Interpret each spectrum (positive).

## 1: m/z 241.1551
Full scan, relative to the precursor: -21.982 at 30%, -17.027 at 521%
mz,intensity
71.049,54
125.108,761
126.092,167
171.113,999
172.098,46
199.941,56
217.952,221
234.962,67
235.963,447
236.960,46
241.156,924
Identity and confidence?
Best ion formula, uncertain: C12H21N2O3+. Estimated probability 0.64. Eluted at 14.6 min. CE 40.
Fragment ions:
  71.049 C4H7O+
  125.108 C7H13N2+
  126.092 C7H12NO+
  171.113 C8H15N2O2+
  172.098 C8H14NO3+
  241.156 C12H21N2O3+ precursor

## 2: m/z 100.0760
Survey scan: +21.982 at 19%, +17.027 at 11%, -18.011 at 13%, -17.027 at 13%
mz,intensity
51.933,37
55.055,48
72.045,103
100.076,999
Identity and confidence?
C5H10NO+; most likely C5H9NO as [M+H]+. No structure assigned. Estimated probability 0.78. Eluted at 14.6 min. CE 40.
Structure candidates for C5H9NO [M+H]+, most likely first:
  Butyl isocyanate, CCCCN=C=O: 37%
  other: 63%
Fragment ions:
  55.055 C4H7+
  72.045 C3H6NO+
  100.076 C5H10NO+ precursor

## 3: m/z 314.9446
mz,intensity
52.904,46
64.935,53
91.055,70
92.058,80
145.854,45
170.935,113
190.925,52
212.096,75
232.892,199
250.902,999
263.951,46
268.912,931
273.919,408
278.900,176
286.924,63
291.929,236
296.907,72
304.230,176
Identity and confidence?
Reads as inorganic or metal-containing ion. Estimated probability 0.80. Eluted at 14.7 min. CE 40.

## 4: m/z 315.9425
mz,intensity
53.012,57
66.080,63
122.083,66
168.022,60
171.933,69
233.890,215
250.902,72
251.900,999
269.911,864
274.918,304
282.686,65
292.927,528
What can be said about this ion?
Reads as inorganic or metal-containing ion. Estimated probability 0.80. Eluted at 14.7 min. CE 40.

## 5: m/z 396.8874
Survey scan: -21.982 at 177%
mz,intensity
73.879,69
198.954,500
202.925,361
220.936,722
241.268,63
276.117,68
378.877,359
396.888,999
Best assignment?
Reads as inorganic or metal-containing ion. Estimated probability 0.80. Eluted at 14.8 min. CE 40.

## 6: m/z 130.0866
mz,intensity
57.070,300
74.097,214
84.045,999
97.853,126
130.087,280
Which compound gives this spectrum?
C6H12NO2+; most likely C6H11NO2 as [M+H]+. No structure assigned. Estimated probability 0.85. The spectrum may be mixed. Eluted at 14.8 min. CE 40.
Fragment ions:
  57.070 C4H9+
  74.097 C4H12N+
  84.045 C4H6NO+
  130.087 C6H12NO2+ precursor

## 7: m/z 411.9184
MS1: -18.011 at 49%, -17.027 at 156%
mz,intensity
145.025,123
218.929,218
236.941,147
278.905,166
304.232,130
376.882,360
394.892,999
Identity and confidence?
Reads as inorganic or metal-containing ion. Estimated probability 0.80. Eluted at 14.8 min. CE 40.

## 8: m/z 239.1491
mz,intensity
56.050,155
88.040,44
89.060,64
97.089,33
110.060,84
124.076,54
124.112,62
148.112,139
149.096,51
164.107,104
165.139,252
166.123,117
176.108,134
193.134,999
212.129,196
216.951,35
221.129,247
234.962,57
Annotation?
Fragments with one fitting formula: 166.123 C10H16NO+, 165.139 C10H17N2+, 164.107 C10H14NO+, 124.112 C8H14N+, 124.076 C7H10NO+, 110.060 C6H8NO+, 89.060 C4H9O2+, 56.050 C3H6N+. No formula scored well. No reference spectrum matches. The spectrum may be mixed. Eluted at 14.9 min. CE 40.

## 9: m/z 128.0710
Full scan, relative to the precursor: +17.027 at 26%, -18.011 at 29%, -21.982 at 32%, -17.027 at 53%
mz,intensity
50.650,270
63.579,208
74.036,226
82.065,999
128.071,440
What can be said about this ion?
Composition C6H10NO2+; not identified further. A better scan would help confirm this. Estimated probability 0.95. Eluted at 14.9 min. CE 40.
Structure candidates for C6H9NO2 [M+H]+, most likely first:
  2,3,4,5-tetrahydropyridine-2-carboxylic acid, O=C(O)C1CCCC=N1: 8%
  4-Methylene-proline, C=C1CNC(C(=O)O)C1: 4%
  other: 88%
Fragment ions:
  82.065 C5H8N+
  128.071 C6H10NO2+ precursor

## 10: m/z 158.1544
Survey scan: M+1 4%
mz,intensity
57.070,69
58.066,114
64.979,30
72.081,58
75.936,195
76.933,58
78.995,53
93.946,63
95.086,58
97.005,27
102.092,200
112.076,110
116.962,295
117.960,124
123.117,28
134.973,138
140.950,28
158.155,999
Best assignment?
Best ion formula, uncertain: C9H20NO+. Eluted at 14.9 min. CE 40.

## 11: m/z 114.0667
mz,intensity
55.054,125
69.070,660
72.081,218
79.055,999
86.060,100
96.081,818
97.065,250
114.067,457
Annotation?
Best ion formula, uncertain: C4H8N3O+. The call may need more than this one scan. The spectrum may be mixed. Eluted at 14.9 min. CE 40.

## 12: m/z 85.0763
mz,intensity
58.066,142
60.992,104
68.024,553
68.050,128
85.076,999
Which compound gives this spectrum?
C4H9N2+; most likely C4H8N2 as [M+H]+. No structure assigned. Eluted at 15.0 min. CE 40.

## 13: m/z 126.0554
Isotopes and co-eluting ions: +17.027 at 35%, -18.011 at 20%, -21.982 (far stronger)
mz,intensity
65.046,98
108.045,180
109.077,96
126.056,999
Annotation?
Composition C6H8NO2+; not identified further. Eluted at 15.0 min. CE 40.

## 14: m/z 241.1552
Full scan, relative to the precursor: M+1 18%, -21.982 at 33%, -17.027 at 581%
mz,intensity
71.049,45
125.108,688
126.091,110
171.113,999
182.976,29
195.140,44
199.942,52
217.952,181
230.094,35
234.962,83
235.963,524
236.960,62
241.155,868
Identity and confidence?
Best ion formula, uncertain: C12H21N2O3+. Estimated probability 0.64. Eluted at 15.0 min. CE 40.
Fragment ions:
  71.049 C4H7O+
  125.108 C7H13N2+
  126.091 C7H12NO+
  171.113 C8H15N2O2+
  241.155 C12H21N2O3+ precursor

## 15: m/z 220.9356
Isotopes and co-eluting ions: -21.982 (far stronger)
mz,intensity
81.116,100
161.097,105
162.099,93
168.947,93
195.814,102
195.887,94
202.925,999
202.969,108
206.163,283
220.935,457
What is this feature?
Reads as inorganic or metal-containing ion. Estimated probability 0.80. Eluted at 15.0 min. CE 40.

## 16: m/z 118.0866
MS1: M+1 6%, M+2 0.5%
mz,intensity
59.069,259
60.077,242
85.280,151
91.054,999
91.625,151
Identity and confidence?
Best ion formula, uncertain: C5H12NO2+. Much of the strong signal is not assigned to this ion. Eluted at 15.1 min. CE 40.

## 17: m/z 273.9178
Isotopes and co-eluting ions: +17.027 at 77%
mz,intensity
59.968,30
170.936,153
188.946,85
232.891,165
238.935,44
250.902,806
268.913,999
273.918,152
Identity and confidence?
Reads as inorganic or metal-containing ion. Estimated probability 0.80. Eluted at 15.1 min. CE 40.

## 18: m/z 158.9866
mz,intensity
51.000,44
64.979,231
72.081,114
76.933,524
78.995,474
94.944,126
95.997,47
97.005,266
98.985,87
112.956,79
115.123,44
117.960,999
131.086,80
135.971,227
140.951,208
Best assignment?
Reads as inorganic or metal-containing ion. Estimated probability 0.80. The spectrum may be mixed. Eluted at 15.1 min. CE 40.

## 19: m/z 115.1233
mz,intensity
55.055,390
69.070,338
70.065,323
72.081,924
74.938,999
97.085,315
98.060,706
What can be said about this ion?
C6H15N2+; most likely C6H14N2 as [M+H]+. No structure assigned. The spectrum may be mixed. Eluted at 15.1 min. CE 40.

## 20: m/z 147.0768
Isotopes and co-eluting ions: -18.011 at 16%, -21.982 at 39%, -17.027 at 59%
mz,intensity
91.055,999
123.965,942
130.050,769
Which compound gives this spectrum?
C5H11N2O3+; most likely C5H10N2O3 as [M+H]+. No structure assigned. Eluted at 15.2 min. CE 40.

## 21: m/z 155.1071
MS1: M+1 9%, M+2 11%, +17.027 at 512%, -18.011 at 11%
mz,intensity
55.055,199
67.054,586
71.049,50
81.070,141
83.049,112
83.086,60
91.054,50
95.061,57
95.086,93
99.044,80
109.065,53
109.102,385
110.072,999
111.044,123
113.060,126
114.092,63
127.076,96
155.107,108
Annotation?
C9H15O2+; most likely C9H14O2 as [M+H]+. No structure assigned. Estimated probability 0.85. Eluted at 15.2 min. CE 40.
Structure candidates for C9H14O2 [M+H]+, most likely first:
  5-pentyl-3H-furan-2-one, CCCCCC1=CCC(=O)O1: 6%
  other: 94%
Fragment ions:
  55.055 C4H7+
  67.054 C5H7+
  71.049 C4H7O+
  81.070 C6H9+
  83.049 C5H7O+
  83.086 C6H11+
  91.054 C7H7+
  95.086 C7H11+
  99.044 C5H7O2+
  109.065 C7H9O+
  109.102 C8H13+
  111.044 C6H7O2+
  113.060 C6H9O2+
  127.076 C7H11O2+
  155.107 C9H15O2+ precursor

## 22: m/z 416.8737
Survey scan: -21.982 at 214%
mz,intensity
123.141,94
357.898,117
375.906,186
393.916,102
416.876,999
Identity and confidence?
Reads as inorganic or metal-containing ion. Estimated probability 0.65. Eluted at 15.2 min. CE 40.

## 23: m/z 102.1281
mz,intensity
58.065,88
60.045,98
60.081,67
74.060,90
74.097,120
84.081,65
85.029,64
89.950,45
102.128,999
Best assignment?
Composition C6H16N+; not identified further. The spectrum may be mixed. Eluted at 15.3 min. CE 40.

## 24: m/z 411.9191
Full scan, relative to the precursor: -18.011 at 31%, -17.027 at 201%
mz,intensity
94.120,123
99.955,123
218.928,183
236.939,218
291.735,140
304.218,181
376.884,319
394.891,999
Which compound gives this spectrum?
Reads as inorganic or metal-containing ion. Estimated probability 0.80. Eluted at 15.3 min. CE 40.

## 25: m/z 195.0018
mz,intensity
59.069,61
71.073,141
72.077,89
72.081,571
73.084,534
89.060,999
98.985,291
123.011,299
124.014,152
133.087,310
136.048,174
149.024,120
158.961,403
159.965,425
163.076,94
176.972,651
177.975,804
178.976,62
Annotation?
Composition CH10NO6P2+; not identified further. The selected precursor is its M+1 isotope peak. The spectrum may be mixed. Eluted at 15.3 min. CE 40.

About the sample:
Instrument: Thermo Q Exactive HF-X Orbitrap
Run type: pooled QC
Method: positive ion data-dependent MS/MS
Run details: chromatography: HILIC; SeQuant ZIC- pHILIC (150 x 2.1mm,5um); material: Blood (serum)
Data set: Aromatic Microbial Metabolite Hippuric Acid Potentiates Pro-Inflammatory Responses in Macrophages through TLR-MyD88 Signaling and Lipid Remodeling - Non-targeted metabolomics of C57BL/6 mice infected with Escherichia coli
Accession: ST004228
